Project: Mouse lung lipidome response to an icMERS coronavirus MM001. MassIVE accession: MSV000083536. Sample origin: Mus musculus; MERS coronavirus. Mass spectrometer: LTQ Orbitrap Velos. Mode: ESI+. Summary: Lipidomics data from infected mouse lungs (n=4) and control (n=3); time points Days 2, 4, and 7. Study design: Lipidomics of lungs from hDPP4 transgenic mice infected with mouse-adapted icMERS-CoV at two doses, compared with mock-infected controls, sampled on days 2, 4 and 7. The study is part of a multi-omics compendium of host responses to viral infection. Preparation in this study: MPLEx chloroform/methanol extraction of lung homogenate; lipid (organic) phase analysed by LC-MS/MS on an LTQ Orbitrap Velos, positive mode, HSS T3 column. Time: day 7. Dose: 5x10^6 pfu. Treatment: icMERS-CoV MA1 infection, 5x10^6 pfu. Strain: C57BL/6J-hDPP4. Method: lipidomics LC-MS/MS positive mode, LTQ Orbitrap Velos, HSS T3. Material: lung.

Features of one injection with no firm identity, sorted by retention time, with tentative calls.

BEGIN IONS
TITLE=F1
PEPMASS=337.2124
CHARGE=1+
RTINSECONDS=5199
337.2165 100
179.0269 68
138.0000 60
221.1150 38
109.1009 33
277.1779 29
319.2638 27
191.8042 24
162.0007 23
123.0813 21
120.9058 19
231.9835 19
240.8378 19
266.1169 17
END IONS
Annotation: Low-mass fragments fit 123.0813 C8H11O+, 109.1009 C8H13+. Formula: undetermined. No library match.

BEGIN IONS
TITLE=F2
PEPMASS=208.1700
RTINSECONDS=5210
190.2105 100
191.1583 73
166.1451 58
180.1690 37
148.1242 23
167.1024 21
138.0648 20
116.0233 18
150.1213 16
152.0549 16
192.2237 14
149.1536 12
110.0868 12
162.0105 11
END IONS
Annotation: Tentative composition C13H22NO+. Possibly formed in the source. Some main peaks are unassigned, so the spectrum may be mixed.

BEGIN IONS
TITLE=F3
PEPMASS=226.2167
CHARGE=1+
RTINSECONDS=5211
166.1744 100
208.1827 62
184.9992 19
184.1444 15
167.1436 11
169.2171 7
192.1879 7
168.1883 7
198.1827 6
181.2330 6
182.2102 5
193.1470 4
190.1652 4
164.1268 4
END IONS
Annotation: The ion is C14H28NO+. This scan alone may not settle the call. Some main peaks are unassigned, so the spectrum may be mixed.

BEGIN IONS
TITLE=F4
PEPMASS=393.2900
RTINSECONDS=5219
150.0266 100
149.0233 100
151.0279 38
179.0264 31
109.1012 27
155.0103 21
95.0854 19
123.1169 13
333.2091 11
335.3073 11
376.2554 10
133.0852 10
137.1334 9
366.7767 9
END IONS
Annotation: Low-mass fragments fit 137.1334 C10H17+, 123.1169 C9H15+, 109.1012 C8H13+, 95.0854 C7H11+. Formula: undetermined. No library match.

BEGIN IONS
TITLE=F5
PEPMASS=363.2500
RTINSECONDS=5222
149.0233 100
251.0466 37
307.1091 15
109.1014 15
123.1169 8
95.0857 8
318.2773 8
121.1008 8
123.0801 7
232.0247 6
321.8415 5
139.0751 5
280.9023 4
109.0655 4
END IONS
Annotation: Tentatively Diheptyl phthalate, CCCCCCCOC(=O)c1ccccc1C(=O)OCCCCCCC or a related isomer (C22H34O4, [M+H]+).
Assigned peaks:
- 149.0233: C8H5O3+
- 139.0751: C8H11O2+
- 123.1169: C9H15+
- 123.0801: C8H11O+
- 121.1008: C9H13+
- 109.1014: C8H13+
- 109.0655: C7H9O+
- 95.0857: C7H11+

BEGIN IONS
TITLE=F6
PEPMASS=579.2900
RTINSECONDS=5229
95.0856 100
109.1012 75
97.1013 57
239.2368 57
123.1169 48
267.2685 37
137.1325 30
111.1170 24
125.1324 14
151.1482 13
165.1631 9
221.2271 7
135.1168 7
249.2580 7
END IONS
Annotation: Low-mass fragments fit 151.1482 C11H19+, 137.1325 C10H17+, 135.1168 C10H15+, 125.1324 C9H17+, 123.1169 C9H15+, 111.1170 C8H15+, 109.1012 C8H13+, 97.1013 C7H13+, 95.0856 C7H11+. Formula candidates: C29H43N2O10+, score 0.13. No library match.

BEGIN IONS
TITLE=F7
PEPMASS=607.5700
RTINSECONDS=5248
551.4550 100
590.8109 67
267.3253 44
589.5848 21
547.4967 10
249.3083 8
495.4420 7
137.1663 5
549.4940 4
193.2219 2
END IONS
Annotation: The ion is C39H75O4+. This scan alone may not settle the call.

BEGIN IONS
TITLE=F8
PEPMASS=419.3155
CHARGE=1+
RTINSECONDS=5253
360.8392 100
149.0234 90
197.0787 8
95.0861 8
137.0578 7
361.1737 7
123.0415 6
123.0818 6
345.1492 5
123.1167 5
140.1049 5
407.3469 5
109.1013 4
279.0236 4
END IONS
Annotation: Tentative composition C26H43O4+. This scan alone may not settle the call.

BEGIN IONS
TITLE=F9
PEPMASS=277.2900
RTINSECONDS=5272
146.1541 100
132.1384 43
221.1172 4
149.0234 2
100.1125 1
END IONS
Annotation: Formula: undetermined. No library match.

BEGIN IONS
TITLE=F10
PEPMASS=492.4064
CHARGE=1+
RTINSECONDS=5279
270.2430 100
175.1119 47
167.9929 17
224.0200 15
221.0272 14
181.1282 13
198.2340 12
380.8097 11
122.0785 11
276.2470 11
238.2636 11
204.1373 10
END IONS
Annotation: Formula candidates: C30H54NO4+, score 0.18. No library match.

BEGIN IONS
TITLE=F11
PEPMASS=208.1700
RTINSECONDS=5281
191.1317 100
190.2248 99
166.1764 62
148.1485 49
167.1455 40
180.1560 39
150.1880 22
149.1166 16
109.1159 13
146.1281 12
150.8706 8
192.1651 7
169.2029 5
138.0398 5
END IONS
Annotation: Tentative composition C13H22NO+. Possibly formed in the source. Some main peaks are unassigned, so the spectrum may be mixed.

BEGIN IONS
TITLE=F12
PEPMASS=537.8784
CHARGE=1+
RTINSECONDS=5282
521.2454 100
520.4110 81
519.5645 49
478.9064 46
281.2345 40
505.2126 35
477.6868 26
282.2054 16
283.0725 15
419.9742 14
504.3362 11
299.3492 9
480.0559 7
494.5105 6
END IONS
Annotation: Reads as inorganic or metal-containing ion. This scan alone may not settle the call.

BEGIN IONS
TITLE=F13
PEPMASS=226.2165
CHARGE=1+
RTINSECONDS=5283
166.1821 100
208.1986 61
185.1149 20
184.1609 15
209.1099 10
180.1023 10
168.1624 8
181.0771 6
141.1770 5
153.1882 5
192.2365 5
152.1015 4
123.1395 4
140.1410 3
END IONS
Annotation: The ion is C14H28NO+. This scan alone may not settle the call. Some main peaks are unassigned, so the spectrum may be mixed.

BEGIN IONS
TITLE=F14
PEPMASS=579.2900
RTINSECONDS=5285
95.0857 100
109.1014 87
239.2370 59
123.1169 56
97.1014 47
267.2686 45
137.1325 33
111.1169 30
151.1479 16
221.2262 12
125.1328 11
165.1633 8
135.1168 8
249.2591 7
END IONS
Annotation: Low-mass fragments fit 151.1479 C11H19+, 137.1325 C10H17+, 135.1168 C10H15+, 125.1328 C9H17+, 123.1169 C9H15+, 111.1169 C8H15+, 109.1014 C8H13+, 97.1014 C7H13+, 95.0857 C7H11+. Formula candidates: C29H43N2O10+, score 0.12. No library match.

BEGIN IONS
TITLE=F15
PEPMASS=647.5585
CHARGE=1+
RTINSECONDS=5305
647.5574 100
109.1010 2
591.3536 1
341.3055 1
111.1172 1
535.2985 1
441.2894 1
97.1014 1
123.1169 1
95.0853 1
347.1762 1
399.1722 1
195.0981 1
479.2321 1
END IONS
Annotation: Tentative composition C39H76NaO5+.

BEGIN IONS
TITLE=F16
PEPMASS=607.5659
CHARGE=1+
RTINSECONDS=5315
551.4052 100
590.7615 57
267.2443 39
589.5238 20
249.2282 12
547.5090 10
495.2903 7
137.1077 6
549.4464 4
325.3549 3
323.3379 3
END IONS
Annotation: The ion is C39H75O4+. This scan alone may not settle the call.

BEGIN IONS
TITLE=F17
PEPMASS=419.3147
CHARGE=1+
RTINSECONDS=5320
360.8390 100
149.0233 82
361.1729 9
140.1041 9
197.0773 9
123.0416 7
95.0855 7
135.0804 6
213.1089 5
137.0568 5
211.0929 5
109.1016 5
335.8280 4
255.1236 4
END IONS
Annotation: Likely formula C26H42O4 ([M+H]+, ion C26H43O4+).

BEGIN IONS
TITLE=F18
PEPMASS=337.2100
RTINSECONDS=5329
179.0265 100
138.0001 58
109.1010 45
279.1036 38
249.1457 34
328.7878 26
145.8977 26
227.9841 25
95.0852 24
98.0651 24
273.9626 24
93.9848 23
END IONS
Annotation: Low-mass fragments fit 109.1010 C8H13+, 95.0852 C7H11+. Formula: undetermined. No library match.

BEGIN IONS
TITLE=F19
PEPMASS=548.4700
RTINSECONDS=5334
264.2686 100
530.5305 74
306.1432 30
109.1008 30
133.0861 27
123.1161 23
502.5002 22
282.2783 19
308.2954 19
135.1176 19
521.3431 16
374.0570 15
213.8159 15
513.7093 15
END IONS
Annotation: Low-mass fragments fit 135.1176 C10H15+, 109.1008 C8H13+. Formula: undetermined. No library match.

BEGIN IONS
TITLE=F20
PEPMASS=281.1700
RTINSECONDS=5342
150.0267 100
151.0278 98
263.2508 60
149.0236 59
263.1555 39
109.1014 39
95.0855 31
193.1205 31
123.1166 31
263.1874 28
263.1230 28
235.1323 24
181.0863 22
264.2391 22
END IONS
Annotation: Low-mass fragments fit 123.1166 C9H15+, 109.1014 C8H13+, 95.0855 C7H11+. Formula: undetermined. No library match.

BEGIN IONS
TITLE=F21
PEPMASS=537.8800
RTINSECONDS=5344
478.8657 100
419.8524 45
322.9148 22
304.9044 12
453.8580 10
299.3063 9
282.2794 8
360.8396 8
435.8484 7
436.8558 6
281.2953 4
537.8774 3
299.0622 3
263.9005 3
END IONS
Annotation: Reads as inorganic or metal-containing ion.

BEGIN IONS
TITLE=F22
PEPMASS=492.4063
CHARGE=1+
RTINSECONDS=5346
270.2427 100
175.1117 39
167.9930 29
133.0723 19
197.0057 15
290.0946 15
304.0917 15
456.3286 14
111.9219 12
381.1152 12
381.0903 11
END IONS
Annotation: Formula candidates: C30H54NO4+, score 0.14. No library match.

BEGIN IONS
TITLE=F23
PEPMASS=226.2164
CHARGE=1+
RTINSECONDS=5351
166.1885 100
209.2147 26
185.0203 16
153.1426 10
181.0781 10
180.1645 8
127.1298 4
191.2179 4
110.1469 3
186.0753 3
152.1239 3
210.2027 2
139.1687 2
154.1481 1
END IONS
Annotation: The ion is C14H28NO+. This scan alone may not settle the call. Some main peaks are unassigned, so the spectrum may be mixed.

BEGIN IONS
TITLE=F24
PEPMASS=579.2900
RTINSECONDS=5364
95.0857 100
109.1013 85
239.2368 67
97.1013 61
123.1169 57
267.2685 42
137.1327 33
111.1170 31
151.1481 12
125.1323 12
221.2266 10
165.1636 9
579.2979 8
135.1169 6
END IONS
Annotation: Low-mass fragments fit 165.1636 C12H21+, 151.1481 C11H19+, 137.1327 C10H17+, 135.1169 C10H15+, 125.1323 C9H17+, 123.1169 C9H15+, 111.1170 C8H15+, 109.1013 C8H13+, 97.1013 C7H13+, 95.0857 C7H11+. Formula candidates: C29H43N2O10+, score 0.12. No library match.

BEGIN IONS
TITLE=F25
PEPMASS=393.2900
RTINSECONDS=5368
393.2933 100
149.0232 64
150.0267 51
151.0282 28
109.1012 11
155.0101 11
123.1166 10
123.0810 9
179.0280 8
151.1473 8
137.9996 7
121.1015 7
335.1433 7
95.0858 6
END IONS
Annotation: Low-mass fragments fit 123.1166 C9H15+, 121.1015 C9H13+, 109.1012 C8H13+, 95.0858 C7H11+. Formula: undetermined. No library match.

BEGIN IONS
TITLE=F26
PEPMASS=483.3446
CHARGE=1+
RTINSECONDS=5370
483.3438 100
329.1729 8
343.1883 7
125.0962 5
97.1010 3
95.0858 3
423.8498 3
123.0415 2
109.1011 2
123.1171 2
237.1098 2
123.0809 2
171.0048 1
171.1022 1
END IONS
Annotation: Tentative composition C29H48NaO4+. Another ion of the same compound would help confirm this.
Assigned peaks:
- 483.3438: C29H48NaO4+ precursor
- 343.1883: C19H28NaO4+ loss of C10H20
- 329.1729: C18H26NaO4+ loss of C11H22
- 237.1098: C11H18NaO4+
- 171.1022: C9H15O3+
- 125.0962: C8H13O+
- 123.1171: C9H15+
- 123.0809: C8H11O+
- 123.0415: C5H8NaO2+
- 109.1011: C8H13+
- 97.1010: C7H13+
- 95.0858: C7H11+

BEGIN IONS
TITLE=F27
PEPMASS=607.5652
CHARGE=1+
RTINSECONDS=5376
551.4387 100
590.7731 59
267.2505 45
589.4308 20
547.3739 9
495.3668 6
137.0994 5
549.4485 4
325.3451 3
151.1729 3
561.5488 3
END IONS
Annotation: The ion is C39H75O4+. This scan alone may not settle the call.

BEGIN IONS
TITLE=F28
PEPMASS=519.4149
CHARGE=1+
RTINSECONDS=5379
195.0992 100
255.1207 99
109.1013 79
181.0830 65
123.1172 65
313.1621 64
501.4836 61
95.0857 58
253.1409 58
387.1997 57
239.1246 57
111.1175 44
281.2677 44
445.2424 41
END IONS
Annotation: Low-mass fragments fit 123.1172 C9H15+, 111.1175 C8H15+, 109.1013 C8H13+, 95.0857 C7H11+. Formula: undetermined. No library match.

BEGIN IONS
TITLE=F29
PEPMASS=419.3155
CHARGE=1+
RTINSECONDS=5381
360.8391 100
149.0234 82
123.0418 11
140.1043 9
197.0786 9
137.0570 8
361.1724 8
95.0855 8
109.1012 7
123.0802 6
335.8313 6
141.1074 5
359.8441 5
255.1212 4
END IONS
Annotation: Tentative composition C26H43O4+. This scan alone may not settle the call.
